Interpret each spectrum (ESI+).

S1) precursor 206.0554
206.055 | 0.524 C5H14NNaO4P+ (precursor)
146.982 | 1.000 C2H5NaO4P+ loss of C3H9N
86.096 | 0.329 C5H12N+
71.073 | 0.032
Interpretation: Likely Phosphocholine, C[N+](C)(C)CCOP(=O)([O-])O (C5H14NO4P, [M+Na]+). Class: Organic phosphoric acids and derivatives. Estimated probability 0.90. Elutes at 0.3 min.
Ranked candidates for C5H14NO4P [M+Na]+: Phosphocholine, C[N+](C)(C)CCOP(=O)([O-])O 90%; something else 10%

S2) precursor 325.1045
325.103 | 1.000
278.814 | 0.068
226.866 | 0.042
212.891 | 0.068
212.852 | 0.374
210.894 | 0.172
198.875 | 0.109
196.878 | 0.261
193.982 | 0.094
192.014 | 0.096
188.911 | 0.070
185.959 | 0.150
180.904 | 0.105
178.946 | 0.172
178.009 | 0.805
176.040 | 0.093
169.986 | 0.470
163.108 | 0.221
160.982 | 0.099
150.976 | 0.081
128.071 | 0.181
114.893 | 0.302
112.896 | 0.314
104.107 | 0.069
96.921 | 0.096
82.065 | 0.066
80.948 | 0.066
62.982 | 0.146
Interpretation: By mass alone: 163.108 C6H15N2O3+, 128.071 C6H10NO2+, 104.107 C5H14NO+, 82.065 C5H8N+. No formula scored well. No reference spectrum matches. Elutes at 0.3 min.

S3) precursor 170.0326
170.032 | 0.573 C4H9KN3O2+ (precursor)
152.022 | 1.000 C4H7KN3O+ loss of H2O
124.087 | 0.064
Interpretation: Likely Creatine, CN(CC(=O)O)C(=N)N (C4H9N3O2, [M+K]+). Class: Carboxylic acids and derivatives. This ion alone may not settle the call. Estimated probability 0.79. Elutes at 0.3 min.

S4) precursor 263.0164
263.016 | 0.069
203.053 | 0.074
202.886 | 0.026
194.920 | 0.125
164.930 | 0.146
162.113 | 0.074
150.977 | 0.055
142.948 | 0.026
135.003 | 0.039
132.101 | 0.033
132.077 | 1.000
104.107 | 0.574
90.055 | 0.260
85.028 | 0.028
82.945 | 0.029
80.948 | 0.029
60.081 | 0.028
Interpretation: No formula scored well. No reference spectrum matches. Elutes at 0.3 min.

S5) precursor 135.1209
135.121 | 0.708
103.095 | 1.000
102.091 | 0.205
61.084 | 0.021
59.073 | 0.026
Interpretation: Precursor loses CH4O to 103.095. No formula scored well. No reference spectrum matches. Elutes at 0.3 min.

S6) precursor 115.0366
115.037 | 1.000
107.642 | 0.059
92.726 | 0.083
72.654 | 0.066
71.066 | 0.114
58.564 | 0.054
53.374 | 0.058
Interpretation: Composition C3H8NaO3+; not identified further. This ion alone may not settle the call. Elutes at 0.3 min.

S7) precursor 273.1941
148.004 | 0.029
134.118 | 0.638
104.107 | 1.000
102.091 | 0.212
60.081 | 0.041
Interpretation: By mass alone: 134.118 C6H16NO2+, 104.107 C5H14NO+, 102.091 C5H12NO+. No formula scored well. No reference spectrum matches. Elutes at 0.3 min.

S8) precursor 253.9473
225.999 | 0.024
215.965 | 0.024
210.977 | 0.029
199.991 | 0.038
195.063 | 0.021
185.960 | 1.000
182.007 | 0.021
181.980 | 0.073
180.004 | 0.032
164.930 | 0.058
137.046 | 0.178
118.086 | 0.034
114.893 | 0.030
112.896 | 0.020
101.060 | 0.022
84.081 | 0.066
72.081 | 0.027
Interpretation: No formula scored well. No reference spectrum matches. Elutes at 0.3 min.

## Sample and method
Organism or sample type: Mus musculus
Instrument: Q Exactive
Study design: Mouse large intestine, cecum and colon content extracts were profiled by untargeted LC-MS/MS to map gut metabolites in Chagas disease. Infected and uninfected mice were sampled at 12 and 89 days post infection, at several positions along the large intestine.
Material: large intestine tissue
Treatment: Trypanosoma cruzi infection
Health: Chagas disease
Setting: 5 cm from anus
Time: 89 days post infection
Method: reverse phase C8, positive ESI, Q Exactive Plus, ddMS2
Dataset: Mice GIMap Large-Intestine Positive
